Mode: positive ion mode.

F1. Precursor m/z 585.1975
INTENSE (over 30%): [376.129 [C21H18N3O4+], 402.108 [C22H16N3O5+], 567.187 [C31H27N4O7+ loss of H2O], 585.198 [C31H29N4O8+ precursor]]
MODERATE (10 to 30%): [195.099, 361.105 [C20H15N3O4+•], 374.113 [C21H16N3O4+], 377.132, 420.118 [C22H18N3O6+]]
FAINT (up to 10%): [83.060 [C4H7N2+], 165.088, 177.088, 207.099, 394.139 [C21H20N3O5+], 403.109, 485.134 [C27H21N2O7+], 503.144 [C27H23N2O8+ loss of C4H6N2], 568.194]
ID: C31H29N4O8+; most likely C31H28N4O8 as [M+H]+. No structure assigned. (p = 0.74). Eluted at 4.7 min.

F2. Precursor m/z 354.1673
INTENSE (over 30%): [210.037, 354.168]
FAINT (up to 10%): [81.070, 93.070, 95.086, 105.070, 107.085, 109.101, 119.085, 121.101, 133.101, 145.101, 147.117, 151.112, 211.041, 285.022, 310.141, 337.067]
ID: Best ion formula, uncertain: C19H25NNaO4+. This ion alone may not settle the call. Eluted at 4.7 min.

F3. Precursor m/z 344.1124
INTENSE (over 30%): [298.053, 308.091 [C18H14NO4+ loss of 2 H2O], 326.048, 326.102 [C18H16NO5+ loss of H2O], 344.112 [C18H18NO6+ precursor]]
MODERATE (10 to 30%): [95.049 [C6H7O+], 95.085 [C7H11+], 123.044 [C7H7O2+], 145.101 [C11H13+], 203.105, 203.143, 270.058, 285.021, 303.031, 309.095, 325.180, 327.105]
FAINT (up to 10%): [297.184]
ID: C18H18NO6+; most likely C18H17NO6 as [M+H]+. No structure assigned. (p = 0.77). Eluted at 4.7 min.

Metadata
Organism or sample type: Alternaria
Mass spectrometer: Q Exactive
Material: fungal culture extract
Time: 3 weeks
Method: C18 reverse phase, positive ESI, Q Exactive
Extract: ethyl acetate
Project: Chemical and Genetic Fungal Diversity
Repository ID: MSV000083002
